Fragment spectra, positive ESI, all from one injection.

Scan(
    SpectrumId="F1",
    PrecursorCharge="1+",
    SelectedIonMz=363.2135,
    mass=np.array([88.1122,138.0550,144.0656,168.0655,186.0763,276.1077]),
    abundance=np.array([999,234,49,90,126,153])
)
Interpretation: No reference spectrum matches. Tentative formulas, best first: C16H31N2O7+ 0.75. Fragments with one fitting formula: 88.1122 C5H14N+. Retention time: 0.6 min.

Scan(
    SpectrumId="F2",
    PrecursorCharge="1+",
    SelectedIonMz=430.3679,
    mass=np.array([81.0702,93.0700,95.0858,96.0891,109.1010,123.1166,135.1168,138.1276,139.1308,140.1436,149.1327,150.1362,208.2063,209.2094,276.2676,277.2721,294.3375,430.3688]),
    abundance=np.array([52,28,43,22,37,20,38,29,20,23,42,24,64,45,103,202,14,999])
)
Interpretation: Ion formula probably C28H48NO2+. Confidence 0.55. Retention time: 4.1 min.

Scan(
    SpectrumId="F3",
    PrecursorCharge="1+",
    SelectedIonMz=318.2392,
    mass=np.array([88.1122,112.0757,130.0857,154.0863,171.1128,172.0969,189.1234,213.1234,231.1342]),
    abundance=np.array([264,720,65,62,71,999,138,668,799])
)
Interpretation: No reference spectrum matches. Tentative formulas, best first: C15H32N3O4+ 0.37. Fragments with one fitting formula: 112.0757 C6H10NO+, 88.1122 C5H14N+. Retention time: 0.5 min.

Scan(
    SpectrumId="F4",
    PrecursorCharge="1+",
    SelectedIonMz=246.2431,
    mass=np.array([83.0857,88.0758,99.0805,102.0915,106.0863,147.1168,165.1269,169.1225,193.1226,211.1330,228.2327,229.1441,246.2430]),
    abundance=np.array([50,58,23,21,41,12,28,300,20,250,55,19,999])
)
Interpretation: Ion formula probably C14H32NO2+. Retention time: 3.6 min.

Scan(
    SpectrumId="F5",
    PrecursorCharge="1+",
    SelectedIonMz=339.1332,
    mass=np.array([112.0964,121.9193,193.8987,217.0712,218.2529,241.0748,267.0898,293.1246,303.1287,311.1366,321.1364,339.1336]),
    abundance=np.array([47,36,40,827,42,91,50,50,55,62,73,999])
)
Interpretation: C17H20N2NaO4+; most likely C17H20N2O4 as [M+Na]+. No structure assigned. Another ion of the same compound would help confirm this. Confidence 0.77. Retention time: 3.1 min.

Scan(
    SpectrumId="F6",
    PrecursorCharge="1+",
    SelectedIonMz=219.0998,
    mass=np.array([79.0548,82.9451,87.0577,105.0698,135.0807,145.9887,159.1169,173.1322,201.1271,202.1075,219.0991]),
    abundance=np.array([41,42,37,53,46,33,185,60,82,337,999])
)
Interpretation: Ion formula C11H16NaO3+; adduct and structure open. Another ion of the same compound would help confirm this. Retention time: 2.7 min.

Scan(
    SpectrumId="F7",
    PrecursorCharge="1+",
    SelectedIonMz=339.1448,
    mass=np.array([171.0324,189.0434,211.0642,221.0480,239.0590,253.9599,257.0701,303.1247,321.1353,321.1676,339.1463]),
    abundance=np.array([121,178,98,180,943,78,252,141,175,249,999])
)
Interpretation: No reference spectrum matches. Formula: undetermined. Mass differences fit H2O to 321.1353, 2 H2O to 303.1247. Retention time: 3.2 min.

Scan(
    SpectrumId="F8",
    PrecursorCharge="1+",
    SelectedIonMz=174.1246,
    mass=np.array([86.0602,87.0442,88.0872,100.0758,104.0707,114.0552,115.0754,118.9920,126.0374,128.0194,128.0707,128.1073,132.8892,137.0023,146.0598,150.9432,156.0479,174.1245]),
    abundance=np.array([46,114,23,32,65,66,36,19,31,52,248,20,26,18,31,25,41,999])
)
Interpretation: Ion formula probably C7H16N3O2+. This spectrum alone may not be enough to confirm it. Confidence 0.62. Retention time: 0.4 min.
Structure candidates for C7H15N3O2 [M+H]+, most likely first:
  CN=C(NC)NCCCC(=O)O (in silico), p=11%
  none of these, p=89%

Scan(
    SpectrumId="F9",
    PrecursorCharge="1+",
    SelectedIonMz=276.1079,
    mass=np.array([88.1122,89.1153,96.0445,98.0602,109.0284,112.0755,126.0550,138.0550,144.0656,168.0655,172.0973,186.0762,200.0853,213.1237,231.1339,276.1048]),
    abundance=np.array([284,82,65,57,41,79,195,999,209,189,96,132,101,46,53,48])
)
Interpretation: [M+H-H2O]+ of C11H19NO8, probably N-Acetylmuramic Acid, CC(=O)NC1C(O)OC(CO)C(O)C1OC(C)C(=O)O. Class: Organooxygen compounds. Confidence 0.74. Retention time: 0.5 min.
Structure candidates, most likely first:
  N-Acetylmuramic Acid, CC(=O)NC1C(O)OC(CO)C(O)C1OC(C)C(=O)O as [M+H-H2O]+, p=74%
  CC(O)=NC1C2OCC(O2)C(O)C1OC(C)C(=O)O as [M+H]+, p=13%
  none of these, p=13%

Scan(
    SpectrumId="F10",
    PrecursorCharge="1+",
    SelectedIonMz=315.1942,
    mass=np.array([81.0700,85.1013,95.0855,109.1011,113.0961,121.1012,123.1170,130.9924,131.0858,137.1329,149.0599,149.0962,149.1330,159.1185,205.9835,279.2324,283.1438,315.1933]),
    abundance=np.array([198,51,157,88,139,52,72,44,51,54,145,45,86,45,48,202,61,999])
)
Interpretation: Ion formula probably C18H28NaO3+. Another ion of the same compound would help confirm this. Confidence 0.84. Retention time: 3.8 min.

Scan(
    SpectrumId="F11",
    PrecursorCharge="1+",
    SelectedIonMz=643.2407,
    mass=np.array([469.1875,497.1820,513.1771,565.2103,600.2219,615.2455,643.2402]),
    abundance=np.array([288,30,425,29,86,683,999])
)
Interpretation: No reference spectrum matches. Tentative formulas, best first: C34H35N4O9+ 0.17. Mass differences fit CO to 615.2455. Retention time: 4.3 min.

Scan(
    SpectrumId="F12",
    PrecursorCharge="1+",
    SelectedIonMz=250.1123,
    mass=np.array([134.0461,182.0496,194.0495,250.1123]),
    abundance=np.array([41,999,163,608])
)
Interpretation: Tentatively N-(3-methylbut-2-enyl)-2-methylsulfanyl-7H-purin-6-amine, CSc1nc(NCC=C(C)C)c2[nH]cnc2n1 (C11H15N5S, [M+H]+). Confidence 0.61. Retention time: 3.5 min.
Structure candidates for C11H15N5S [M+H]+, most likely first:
  N-(3-methylbut-2-enyl)-2-methylsulfanyl-7H-purin-6-amine, CSc1nc(NCC=C(C)C)c2[nH]cnc2n1, p=61%
  none of these, p=39%

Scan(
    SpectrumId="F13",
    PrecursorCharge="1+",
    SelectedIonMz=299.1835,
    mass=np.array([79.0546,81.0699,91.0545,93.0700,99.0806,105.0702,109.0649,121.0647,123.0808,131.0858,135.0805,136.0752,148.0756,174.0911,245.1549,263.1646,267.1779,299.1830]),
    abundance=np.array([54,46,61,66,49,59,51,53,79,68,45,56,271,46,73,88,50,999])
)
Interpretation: C14H28NaO5+; most likely C14H28O5 as [M+Na]+. No structure assigned. Another ion of the same compound would help confirm this. Confidence 0.92. Retention time: 3.1 min.

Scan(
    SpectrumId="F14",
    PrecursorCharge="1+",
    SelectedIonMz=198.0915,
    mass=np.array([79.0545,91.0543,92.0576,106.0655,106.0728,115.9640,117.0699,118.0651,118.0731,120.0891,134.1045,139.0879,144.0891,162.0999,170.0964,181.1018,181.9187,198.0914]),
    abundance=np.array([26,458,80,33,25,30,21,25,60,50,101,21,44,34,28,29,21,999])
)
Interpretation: Ion formula probably C13H12NO+. Confidence 0.79. Retention time: 4.1 min.

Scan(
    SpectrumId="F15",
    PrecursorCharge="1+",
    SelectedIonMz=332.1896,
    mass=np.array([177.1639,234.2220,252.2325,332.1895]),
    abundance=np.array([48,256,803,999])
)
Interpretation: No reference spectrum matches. Tentative formulas, best first: C16H30NO4S+ 0.86. Top candidate: [M+H]+ of C16H29NO4S. Mass differences fit SO3 to 252.2325. Retention time: 2.5 min.

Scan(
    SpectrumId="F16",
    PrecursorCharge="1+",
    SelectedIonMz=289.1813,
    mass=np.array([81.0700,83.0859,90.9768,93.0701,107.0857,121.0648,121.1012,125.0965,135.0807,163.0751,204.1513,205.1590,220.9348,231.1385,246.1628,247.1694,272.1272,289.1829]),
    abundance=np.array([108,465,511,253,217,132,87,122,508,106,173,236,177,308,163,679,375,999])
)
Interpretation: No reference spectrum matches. Formula: undetermined. Fragments with one fitting formula: 135.0807 C9H11O+, 125.0965 C8H13O+, 121.1012 C9H13+, 107.0857 C8H11+, 93.0701 C7H9+, 83.0859 C6H11+, 81.0700 C6H9+. Retention time: 3.7 min.

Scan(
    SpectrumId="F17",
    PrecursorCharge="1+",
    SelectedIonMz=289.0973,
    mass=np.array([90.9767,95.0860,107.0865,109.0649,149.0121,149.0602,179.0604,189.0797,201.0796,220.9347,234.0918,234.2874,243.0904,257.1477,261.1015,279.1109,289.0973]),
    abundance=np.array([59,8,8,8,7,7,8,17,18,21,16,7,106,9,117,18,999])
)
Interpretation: Ion formula probably C18H13N2O2+. Retention time: 2.9 min.

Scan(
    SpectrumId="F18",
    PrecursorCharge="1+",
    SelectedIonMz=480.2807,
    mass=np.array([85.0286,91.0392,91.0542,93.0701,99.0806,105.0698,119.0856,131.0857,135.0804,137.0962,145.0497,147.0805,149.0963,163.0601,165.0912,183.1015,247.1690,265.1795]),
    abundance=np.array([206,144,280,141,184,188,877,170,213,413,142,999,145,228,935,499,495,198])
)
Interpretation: Ion formula probably C22H42NO10+. Confidence 0.80. Retention time: 3.1 min.

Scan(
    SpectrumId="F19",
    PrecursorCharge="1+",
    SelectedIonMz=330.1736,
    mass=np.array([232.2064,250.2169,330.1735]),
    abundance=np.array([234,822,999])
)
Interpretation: C16H28NO4S+; most likely C16H27NO4S as [M+H]+. No structure assigned. Confidence 0.89. Retention time: 2.7 min.
Structure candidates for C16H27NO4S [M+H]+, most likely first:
  CC1CC2CC(OS(=O)(=O)O)C3CCCN4CCCC2C34C1 (in silico), p=15%
  CC1CC23C4CCCN2CCCC3C(CC4)C1OS(=O)(=O)O (in silico), p=3%
  none of these, p=82%

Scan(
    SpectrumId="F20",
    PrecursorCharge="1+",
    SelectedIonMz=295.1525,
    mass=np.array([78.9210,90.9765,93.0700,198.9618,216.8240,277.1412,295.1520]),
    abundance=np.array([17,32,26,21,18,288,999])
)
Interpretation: C14H24NaO5+; most likely C14H24O5 as [M+Na]+. No structure assigned. Another ion of the same compound would help confirm this. Confidence 0.80. Retention time: 3.0 min.

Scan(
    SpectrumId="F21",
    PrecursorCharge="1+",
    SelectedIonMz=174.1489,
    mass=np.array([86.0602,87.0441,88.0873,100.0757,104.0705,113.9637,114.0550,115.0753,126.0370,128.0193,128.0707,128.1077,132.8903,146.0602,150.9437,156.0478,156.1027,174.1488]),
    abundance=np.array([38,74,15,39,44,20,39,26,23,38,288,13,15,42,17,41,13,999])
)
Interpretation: C9H20NO2+; most likely C9H19NO2 as [M+H]+. No structure assigned. Retention time: 0.4 min.

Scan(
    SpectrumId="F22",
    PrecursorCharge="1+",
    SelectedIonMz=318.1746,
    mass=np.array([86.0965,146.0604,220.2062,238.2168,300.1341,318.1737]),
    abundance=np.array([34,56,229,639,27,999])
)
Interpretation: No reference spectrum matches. Tentative formulas, best first: C15H28NO4S+ 0.35. Mass differences fit SO3 to 238.2168. Fragments with one fitting formula: 86.0965 C5H12N+. Retention time: 2.6 min.

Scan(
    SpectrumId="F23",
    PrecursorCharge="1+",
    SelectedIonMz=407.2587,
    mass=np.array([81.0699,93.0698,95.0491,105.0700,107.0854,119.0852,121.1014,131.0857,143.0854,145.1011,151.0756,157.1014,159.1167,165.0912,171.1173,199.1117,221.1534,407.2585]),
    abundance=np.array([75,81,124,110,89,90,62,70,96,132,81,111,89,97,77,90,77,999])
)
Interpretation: Ion formula probably C27H35O3+. Confidence 0.84. Retention time: 4.0 min.

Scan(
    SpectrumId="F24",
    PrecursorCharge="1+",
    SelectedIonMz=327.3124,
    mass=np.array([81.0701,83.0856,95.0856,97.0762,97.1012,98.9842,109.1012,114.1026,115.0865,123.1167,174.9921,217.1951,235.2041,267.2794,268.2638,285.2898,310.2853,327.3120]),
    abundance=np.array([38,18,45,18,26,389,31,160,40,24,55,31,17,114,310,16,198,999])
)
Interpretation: C18H39N4O+; most likely C18H38N4O as [M+H]+. No structure assigned. Confidence 0.98. Retention time: 4.3 min.
Structure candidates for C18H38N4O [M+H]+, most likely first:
  N-[4-(diaminomethylideneamino)butyl]tridecanamide, CCCCCCCCCCCCC(=O)NCCCCNC(=N)N (in silico), p=11%
  none of these, p=89%

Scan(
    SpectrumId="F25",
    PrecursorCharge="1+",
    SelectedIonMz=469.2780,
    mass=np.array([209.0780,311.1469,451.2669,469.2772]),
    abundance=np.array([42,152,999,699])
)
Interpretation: Tentatively O=C(O)CCCCCNc1nc(NCCCCCC(=O)O)nc(NCCCCCC(=O)O)n1 (C21H36N6O6, [M+H]+). Confidence 0.69. Retention time: 4.2 min.
Structure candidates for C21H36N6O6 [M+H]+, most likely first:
  O=C(O)CCCCCNc1nc(NCCCCCC(=O)O)nc(NCCCCCC(=O)O)n1, p=69%
  none of these, p=31%

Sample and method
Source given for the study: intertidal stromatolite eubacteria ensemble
Mass spectrometer: Q Exactive
Preparation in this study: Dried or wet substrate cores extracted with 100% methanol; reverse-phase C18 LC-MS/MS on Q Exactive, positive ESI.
Core depth: bottom
Method: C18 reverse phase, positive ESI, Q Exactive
Material: stromatolite substrate core
Setting: Middle of pool
Extract: methanol (100%)
Time: day 2
Project: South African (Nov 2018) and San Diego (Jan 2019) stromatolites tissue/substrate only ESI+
